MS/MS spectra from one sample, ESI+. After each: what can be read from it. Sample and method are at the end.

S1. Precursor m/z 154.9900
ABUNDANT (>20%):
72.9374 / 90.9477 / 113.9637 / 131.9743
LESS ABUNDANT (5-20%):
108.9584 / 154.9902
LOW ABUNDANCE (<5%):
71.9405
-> Likely inorganic or metal-containing ion. Elutes at 448 s.

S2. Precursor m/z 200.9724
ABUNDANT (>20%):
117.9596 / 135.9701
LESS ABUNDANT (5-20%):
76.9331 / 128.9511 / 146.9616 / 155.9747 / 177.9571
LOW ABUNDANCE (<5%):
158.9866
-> Likely inorganic or metal-containing ion. Elutes at 452 s.

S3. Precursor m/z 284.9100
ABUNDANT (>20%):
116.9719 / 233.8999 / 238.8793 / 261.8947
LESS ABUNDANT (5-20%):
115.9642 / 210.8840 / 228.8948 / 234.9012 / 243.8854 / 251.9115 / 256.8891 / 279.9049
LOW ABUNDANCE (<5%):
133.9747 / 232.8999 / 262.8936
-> Likely inorganic or metal-containing ion. Elutes at 444 s.

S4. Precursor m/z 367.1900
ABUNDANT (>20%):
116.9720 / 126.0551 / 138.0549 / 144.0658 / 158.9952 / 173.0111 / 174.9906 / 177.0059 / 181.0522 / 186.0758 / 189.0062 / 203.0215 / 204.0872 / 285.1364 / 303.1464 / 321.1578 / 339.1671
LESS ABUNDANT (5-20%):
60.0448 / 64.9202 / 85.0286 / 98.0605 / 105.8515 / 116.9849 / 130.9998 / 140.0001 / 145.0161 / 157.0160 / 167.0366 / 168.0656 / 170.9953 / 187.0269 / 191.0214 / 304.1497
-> Small ions: 144.0658 C6H10NO3+, 126.0551 C6H8NO2+, 98.0605 C5H8NO+, 85.0286 C4H5O2+, 60.0448 C2H6NO+. Elutes at 450 s.

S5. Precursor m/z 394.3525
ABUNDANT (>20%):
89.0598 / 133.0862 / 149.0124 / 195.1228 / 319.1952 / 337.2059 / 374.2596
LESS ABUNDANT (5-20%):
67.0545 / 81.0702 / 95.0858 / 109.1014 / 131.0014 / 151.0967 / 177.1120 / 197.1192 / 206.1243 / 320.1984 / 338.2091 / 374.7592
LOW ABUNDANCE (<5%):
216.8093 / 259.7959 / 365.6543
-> C21H48NO5+; most likely C21H44O5 as [M+NH4]+. No structure assigned. Likely class: Organooxygen compounds. A better scan would help confirm this. Elutes at 444 s.
Ranked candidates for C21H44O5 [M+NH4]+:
- 2-[2-[2-(2-tridecoxyethoxy)ethoxy]ethoxy]ethanol, CCCCCCCCCCCCCOCCOCCOCCOCCO: 0.14
- CCCCCCCCCCCC(C)OCCOCCOCCOCCO (in silico): 0.03
- not listed: 0.83
Fragment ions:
- 67.0545: C5H7+
- 81.0702: C6H9+
- 95.0858: C7H11+
- 109.1014: C8H13+
- 151.0967: C6H15O4+
- 195.1228: C8H19O5+

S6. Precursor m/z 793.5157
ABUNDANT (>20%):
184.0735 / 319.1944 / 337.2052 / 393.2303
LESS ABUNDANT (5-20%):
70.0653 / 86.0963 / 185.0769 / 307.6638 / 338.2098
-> Small ions: 86.0963 C5H12N+, 70.0653 C4H8N+. Elutes at 443 s.

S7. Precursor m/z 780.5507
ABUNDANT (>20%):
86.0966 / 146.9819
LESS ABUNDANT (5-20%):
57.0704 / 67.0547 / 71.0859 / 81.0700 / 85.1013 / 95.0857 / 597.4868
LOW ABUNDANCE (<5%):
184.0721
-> C42H80NNaO8P+; most likely C42H80NO8P as [M+Na]+. No structure assigned. Likely class: Glycerophospholipids. Elutes at 446 s.
Fragment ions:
- 57.0704: C4H9+
- 67.0547: C5H7+
- 71.0859: C5H11+
- 81.0700: C6H9+
- 85.1013: C6H13+
- 86.0966: C5H12N+
- 95.0857: C7H11+
- 146.9819: C2H5NaO4P+

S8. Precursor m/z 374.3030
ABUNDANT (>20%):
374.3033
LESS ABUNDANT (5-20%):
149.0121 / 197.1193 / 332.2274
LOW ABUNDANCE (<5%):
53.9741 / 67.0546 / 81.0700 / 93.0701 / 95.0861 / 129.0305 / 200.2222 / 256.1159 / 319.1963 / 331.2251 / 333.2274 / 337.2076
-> The ion is C22H41NNaO2+. This ion alone may not settle the call. Elutes at 449 s.

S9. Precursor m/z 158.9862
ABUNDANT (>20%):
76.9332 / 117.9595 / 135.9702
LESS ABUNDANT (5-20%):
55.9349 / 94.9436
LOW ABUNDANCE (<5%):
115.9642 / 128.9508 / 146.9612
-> Likely inorganic or metal-containing ion. Elutes at 446 s.

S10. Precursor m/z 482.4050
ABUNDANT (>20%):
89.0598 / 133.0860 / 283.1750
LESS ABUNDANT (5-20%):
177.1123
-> C25H56NO7+; most likely C25H52O7 as [M+NH4]+. No structure assigned. Likely class: Organooxygen compounds. Elutes at 443 s.
Ranked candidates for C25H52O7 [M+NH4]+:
- CCCCCCCCCCCCCOCCOCCOCCOCCOCCOCCO: 0.27
- CCCCCCCCCCCC(C)OCCOCCOCCOCCOCCOCCO (in silico): 0.08
- not listed: 0.65
Fragment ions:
- 283.1750: C12H27O7+

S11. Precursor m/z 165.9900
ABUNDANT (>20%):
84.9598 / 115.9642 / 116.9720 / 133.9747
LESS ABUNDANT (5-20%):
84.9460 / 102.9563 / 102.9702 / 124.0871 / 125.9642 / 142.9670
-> Likely inorganic or metal-containing ion. Elutes at 450 s.

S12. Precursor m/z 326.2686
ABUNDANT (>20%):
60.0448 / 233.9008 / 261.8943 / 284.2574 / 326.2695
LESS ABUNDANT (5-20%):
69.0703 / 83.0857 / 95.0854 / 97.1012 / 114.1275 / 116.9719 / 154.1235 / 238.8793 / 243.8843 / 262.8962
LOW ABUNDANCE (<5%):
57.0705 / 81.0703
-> The ion is C19H36NO3+. A better scan would help confirm this. Elutes at 451 s.

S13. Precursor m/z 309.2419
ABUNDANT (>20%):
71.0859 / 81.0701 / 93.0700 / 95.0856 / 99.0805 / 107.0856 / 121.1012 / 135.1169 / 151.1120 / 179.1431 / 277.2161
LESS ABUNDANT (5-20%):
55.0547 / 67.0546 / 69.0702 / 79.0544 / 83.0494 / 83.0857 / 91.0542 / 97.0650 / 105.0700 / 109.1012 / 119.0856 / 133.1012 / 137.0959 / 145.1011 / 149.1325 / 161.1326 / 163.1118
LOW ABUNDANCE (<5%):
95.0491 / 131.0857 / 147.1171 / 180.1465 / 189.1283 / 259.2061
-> A weak lead: FA 18:3;O methyl ester, C19H32O3, [M+H]+. Elutes at 447 s.
Fragment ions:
- 55.0547: C4H7+
- 67.0546: C5H7+
- 69.0702: C5H9+
- 71.0859: C5H11+
- 79.0544: C6H7+
- 81.0701: C6H9+
- 83.0494: C5H7O+
- 83.0857: C6H11+
- 91.0542: C7H7+
- 93.0700: C7H9+
- 95.0491: C6H7O+
- 95.0856: C7H11+
- 97.0650: C6H9O+
- 99.0805: C6H11O+
- 105.0700: C8H9+
- 107.0856: C8H11+
- 109.1012: C8H13+
- 119.0856: C9H11+
- 121.1012: C9H13+
- 131.0857: C10H11+
- 133.1012: C10H13+
- 135.1169: C10H15+
- 137.0959: C9H13O+
- 145.1011: C11H13+
- 147.1171: C11H15+
- 149.1325: C11H17+
- 151.1120: C10H15O+
- 161.1326: C12H17+
- 163.1118: C11H15O+
- 179.1431: C12H19O+
- 259.2061: C18H27O+ loss of CH6O2
- 277.2161: C18H29O2+ loss of CH4O

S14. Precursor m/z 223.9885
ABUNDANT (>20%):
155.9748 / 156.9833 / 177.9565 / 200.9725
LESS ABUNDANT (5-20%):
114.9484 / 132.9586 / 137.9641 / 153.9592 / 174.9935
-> Likely inorganic or metal-containing ion. Elutes at 447 s.

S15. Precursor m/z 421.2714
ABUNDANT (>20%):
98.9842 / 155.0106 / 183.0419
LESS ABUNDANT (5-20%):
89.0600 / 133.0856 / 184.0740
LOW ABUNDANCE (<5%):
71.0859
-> Ion formula probably C21H42O6P+. Elutes at 449 s.
Fragment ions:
- 71.0859: C5H11+
- 98.9842: H4O4P+
- 155.0106: C3H8O5P+
- 183.0419: C5H12O5P+

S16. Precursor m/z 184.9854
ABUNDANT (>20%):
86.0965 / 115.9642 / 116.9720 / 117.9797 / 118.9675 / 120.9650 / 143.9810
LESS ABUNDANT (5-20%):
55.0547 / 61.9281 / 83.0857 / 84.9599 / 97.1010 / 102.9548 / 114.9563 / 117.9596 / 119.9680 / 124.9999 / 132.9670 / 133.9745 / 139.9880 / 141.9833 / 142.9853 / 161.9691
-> Likely inorganic or metal-containing ion. A better scan would help confirm this. Elutes at 455 s.

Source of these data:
Sample origin: Mus musculus
Acquired on: Q Exactive
Preparation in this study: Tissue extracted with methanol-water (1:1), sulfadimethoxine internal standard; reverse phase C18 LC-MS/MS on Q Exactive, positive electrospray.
Sample metadata: extract: methanol-water (1:1); method: reverse phase C18, positive ESI, Q Exactive; material: esophagus
Dataset: ABX 3D Mouse Plates 1-16
Tags: 3DMouse
Repository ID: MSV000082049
